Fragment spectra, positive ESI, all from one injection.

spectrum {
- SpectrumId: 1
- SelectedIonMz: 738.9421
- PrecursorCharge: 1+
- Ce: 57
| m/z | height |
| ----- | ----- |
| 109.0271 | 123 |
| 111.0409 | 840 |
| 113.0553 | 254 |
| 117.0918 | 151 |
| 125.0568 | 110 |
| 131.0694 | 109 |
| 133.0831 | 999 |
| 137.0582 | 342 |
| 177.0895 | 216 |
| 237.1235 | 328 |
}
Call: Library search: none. Formula: undetermined. Low-mass fragments fit 131.0694 C6H11O3+. The spectrum may be mixed. Observed at 544 s.

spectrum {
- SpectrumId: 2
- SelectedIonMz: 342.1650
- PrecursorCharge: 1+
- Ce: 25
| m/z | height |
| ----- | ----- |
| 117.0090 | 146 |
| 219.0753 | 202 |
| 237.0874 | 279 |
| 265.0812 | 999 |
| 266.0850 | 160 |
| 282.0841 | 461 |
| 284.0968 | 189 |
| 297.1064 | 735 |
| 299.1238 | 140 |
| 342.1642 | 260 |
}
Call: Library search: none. Formula candidates: C13H29NO7P+ 0.44. Precursor loses C2H7N to 297.1064. Observed at 547 s.

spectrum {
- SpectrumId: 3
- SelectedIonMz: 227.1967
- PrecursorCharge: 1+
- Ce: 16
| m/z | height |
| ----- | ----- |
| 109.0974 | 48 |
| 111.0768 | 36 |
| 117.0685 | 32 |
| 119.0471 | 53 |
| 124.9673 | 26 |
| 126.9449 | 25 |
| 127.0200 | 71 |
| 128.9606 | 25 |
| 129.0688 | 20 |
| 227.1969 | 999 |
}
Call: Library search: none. Formula: undetermined. Observed at 557 s.

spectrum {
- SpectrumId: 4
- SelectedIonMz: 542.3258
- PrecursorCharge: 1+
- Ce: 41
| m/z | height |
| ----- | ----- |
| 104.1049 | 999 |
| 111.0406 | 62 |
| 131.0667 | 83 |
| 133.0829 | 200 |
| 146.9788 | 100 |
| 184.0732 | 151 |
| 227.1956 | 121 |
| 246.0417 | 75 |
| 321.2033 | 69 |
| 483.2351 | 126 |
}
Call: Likely multiply charged ion. Another ion of the same compound would help confirm this. Estimated probability 0.90. Observed at 564 s.

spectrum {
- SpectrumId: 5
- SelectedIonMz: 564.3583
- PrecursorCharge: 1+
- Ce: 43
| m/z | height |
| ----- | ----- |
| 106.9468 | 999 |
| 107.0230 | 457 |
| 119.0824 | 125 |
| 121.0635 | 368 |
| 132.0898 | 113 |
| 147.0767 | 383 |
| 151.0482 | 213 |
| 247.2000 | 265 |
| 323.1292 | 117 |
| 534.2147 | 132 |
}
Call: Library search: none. Formula: undetermined. Observed at 565 s.

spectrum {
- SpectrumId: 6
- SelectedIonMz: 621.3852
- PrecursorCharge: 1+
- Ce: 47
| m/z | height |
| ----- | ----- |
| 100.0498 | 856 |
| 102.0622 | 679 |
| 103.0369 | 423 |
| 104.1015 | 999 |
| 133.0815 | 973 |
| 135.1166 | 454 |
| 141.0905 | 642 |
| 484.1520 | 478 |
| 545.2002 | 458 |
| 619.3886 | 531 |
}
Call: Likely multiply charged ion. Another ion of the same compound would help confirm this. Estimated probability 0.90. Observed at 566 s.

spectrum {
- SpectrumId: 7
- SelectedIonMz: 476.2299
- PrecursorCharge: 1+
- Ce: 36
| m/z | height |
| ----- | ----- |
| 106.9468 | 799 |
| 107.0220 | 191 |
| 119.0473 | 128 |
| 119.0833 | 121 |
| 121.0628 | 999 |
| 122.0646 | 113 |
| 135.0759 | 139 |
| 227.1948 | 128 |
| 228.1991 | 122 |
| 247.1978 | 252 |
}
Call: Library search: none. Formula: undetermined. Observed at 566 s.

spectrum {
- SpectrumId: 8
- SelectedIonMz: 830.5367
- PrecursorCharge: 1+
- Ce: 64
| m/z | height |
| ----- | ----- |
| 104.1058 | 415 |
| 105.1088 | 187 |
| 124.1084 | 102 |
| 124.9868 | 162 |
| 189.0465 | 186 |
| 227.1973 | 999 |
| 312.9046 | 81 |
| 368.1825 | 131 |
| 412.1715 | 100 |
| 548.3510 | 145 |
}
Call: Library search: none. Formula: undetermined. Low-mass fragments fit 104.1058 C5H14NO+. Possible markers: 104.1058 (choline). Observed at 577 s.

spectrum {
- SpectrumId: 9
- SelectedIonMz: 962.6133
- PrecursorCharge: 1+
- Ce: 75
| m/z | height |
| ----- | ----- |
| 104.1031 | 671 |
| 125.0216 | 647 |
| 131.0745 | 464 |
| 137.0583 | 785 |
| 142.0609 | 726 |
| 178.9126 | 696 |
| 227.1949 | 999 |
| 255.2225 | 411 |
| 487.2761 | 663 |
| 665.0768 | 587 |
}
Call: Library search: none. Formula: undetermined. Observed at 583 s.

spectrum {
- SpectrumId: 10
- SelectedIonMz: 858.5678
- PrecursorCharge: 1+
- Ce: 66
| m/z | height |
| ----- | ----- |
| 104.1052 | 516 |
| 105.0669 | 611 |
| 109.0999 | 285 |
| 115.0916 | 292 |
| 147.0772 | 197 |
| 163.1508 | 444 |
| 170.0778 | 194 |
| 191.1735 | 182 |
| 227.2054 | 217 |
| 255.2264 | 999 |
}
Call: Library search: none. Formula: undetermined. Low-mass fragments fit 109.0999 C8H13+, 104.1052 C5H14NO+. Possible markers: 104.1052 (choline). Observed at 583 s.

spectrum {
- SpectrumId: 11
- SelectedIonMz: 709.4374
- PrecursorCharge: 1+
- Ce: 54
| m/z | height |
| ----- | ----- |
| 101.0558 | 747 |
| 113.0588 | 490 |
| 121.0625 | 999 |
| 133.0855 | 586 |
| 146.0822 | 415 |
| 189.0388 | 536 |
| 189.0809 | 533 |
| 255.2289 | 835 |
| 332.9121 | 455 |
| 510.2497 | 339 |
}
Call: Likely multiply charged ion. Another ion of the same compound would help confirm this. Estimated probability 0.90. Observed at 584 s.

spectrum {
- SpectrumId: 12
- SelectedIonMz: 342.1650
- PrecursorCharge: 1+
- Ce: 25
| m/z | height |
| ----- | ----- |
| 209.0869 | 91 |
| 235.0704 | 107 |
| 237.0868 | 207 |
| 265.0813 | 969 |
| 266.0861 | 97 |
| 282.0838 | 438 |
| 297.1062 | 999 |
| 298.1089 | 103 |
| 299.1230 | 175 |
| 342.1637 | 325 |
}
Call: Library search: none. Formula candidates: C13H29NO7P+ 0.50. Precursor loses C2H7N to 297.1062. Observed at 592 s.

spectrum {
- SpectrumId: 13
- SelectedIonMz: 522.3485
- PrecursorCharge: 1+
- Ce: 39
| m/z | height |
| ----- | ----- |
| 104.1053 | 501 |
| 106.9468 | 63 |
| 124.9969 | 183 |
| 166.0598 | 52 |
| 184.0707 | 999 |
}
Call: Best ion formula, uncertain: C26H53NO7P+. This scan alone may not settle the call. Estimated probability 0.84. Observed at 598 s.
Peaks:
104.1053 C5H14NO+
184.0707 C5H15NO4P+

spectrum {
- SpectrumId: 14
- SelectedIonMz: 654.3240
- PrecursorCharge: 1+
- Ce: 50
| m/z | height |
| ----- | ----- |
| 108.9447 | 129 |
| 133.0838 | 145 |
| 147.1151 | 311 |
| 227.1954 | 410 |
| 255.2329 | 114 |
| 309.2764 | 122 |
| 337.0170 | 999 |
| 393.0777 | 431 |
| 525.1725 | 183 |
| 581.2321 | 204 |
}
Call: Best ion formula, uncertain: C33H54NO8P2+. Another ion of the same compound would help confirm this. Observed at 601 s.

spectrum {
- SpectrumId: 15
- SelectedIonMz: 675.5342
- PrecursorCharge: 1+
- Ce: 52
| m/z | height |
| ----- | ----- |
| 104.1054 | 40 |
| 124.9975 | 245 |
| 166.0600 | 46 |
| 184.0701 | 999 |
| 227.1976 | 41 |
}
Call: Composition C37H76N2O6P+; not identified further. This scan alone may not settle the call. Observed at 629 s.

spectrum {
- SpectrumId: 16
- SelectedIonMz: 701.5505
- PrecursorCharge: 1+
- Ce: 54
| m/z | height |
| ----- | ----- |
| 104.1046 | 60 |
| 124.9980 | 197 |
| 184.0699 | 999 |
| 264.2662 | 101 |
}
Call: Composition C39H78N2O6P+; not identified further. This scan alone may not settle the call. Observed at 632 s.

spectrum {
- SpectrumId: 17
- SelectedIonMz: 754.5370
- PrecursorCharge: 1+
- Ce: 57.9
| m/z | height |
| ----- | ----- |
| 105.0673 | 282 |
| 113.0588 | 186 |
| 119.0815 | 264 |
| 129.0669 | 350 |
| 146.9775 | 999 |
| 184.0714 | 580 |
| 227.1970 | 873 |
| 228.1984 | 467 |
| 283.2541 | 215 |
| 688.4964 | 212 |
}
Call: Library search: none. Formula: undetermined. Observed at 673 s.

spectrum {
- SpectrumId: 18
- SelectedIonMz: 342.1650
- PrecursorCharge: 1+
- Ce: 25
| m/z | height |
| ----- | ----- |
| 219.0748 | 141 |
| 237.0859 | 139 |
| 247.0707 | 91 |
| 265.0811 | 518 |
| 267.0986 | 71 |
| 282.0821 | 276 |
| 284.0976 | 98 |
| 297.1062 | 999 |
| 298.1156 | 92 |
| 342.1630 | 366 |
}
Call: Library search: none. Formula candidates: C13H29NO7P+ 0.43. Precursor loses C2H7N to 297.1062. Observed at 704 s.

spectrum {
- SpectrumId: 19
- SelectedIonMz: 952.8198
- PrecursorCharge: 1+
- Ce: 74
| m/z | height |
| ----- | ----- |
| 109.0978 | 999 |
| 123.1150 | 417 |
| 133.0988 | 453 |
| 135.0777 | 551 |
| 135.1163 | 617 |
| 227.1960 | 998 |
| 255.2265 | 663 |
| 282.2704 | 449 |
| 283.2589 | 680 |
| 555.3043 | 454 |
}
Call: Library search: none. Formula: undetermined. Low-mass fragments fit 135.1163 C10H15+, 123.1150 C9H15+. Observed at 715 s.

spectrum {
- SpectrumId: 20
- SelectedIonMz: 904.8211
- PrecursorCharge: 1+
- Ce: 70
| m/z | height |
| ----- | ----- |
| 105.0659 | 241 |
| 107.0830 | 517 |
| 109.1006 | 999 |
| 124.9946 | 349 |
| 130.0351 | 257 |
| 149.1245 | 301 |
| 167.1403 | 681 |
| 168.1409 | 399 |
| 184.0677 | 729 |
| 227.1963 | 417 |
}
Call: Best ion formula, uncertain: C57H108NO6+. What was isolated is the M+2 isotope of that ion. Observed at 717 s.

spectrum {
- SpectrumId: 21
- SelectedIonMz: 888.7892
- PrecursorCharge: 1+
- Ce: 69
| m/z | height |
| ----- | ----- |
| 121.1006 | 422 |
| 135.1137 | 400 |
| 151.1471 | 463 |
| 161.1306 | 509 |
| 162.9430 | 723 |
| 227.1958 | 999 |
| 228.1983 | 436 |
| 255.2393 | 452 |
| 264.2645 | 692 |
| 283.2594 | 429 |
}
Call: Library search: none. Formula: undetermined. Low-mass fragments fit 161.1306 C12H17+, 151.1471 C11H19+, 121.1006 C9H13+. Observed at 720 s.

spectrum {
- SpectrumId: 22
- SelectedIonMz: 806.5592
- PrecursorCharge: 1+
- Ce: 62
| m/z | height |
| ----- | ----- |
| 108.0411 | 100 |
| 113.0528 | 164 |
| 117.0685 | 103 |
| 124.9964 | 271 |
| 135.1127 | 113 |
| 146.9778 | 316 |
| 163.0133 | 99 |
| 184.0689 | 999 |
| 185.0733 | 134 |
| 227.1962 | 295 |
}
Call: Composition C46H81NO8P+; not identified further. This scan alone may not settle the call. Observed at 721 s.

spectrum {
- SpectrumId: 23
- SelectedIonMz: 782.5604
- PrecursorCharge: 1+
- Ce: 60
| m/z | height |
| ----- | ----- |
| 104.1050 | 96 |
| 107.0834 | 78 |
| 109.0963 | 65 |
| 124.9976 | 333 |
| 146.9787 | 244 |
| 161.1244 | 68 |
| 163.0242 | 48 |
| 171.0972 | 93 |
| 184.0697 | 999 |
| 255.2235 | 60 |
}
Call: Best ion formula, uncertain: C42H82NNaO8P+. Likely class: Glycerophospholipids. Estimated probability 0.66. Observed at 733 s.
Peaks:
171.0972 C7H16NaO3+

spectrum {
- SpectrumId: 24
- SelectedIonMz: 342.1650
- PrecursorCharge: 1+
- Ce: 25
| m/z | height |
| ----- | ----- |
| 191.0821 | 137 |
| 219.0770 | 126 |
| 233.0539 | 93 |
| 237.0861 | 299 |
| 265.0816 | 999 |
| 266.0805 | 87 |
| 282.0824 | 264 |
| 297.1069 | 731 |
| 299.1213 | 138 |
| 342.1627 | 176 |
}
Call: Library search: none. Formula candidates: C13H29NO7P+ 0.43. Precursor loses C2H7N to 297.1069. Observed at 736 s.

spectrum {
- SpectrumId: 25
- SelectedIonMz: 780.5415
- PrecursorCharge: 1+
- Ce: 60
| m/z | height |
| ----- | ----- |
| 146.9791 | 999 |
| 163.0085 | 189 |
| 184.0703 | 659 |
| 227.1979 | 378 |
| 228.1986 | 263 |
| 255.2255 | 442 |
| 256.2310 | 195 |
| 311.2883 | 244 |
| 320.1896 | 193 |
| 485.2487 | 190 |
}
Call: Best ion formula, uncertain: C42H80NNaO8P+. Another ion of the same compound would help confirm this. Observed at 738 s.

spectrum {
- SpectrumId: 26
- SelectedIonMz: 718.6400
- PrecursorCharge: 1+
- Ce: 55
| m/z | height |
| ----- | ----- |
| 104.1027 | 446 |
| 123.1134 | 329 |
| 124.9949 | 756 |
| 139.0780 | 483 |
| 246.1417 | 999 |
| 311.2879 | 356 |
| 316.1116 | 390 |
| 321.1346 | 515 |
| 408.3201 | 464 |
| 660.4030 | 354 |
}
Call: Best ion formula, uncertain: C49H84NO2+. This scan alone may not settle the call. Much of the strong signal is not assigned to this ion. Observed at 740 s.

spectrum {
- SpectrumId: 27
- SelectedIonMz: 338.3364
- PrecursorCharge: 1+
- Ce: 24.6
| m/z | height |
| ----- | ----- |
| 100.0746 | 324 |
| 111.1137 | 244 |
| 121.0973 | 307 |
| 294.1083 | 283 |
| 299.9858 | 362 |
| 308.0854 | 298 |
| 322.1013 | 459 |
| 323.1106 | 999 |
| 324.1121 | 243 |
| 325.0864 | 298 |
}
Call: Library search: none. Formula: undetermined. Observed at 749 s.

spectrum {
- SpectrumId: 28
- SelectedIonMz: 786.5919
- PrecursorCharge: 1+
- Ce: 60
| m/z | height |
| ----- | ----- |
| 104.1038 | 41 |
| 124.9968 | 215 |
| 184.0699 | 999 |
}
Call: Composition C44H85NO8P+; not identified further. This scan alone may not settle the call. Observed at 750 s.

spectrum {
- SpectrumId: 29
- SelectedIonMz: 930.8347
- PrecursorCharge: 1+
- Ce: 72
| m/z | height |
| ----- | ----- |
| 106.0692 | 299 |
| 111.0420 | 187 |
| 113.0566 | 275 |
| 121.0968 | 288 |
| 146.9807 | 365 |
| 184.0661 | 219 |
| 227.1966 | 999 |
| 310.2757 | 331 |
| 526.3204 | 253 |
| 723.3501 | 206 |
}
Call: Best ion formula, uncertain: C59H110NO6+. What was isolated is the M+2 isotope of that ion. Observed at 759 s.

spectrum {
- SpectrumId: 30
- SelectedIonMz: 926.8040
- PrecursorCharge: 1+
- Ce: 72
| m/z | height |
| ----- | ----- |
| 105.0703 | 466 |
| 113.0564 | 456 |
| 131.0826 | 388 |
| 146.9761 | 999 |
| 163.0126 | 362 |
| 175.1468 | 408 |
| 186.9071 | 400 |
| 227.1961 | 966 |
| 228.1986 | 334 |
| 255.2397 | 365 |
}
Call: Best ion formula, uncertain: C59H108NO6+. This scan alone may not settle the call. Much of the strong signal is not assigned to this ion. Observed at 759 s.

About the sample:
Species: Homo sapiens
Acquired on: Agilent 6550 QTOF
Method: RPLC positive mode
Clinical group: unexplained infertility
Material: follicular fluid
Sample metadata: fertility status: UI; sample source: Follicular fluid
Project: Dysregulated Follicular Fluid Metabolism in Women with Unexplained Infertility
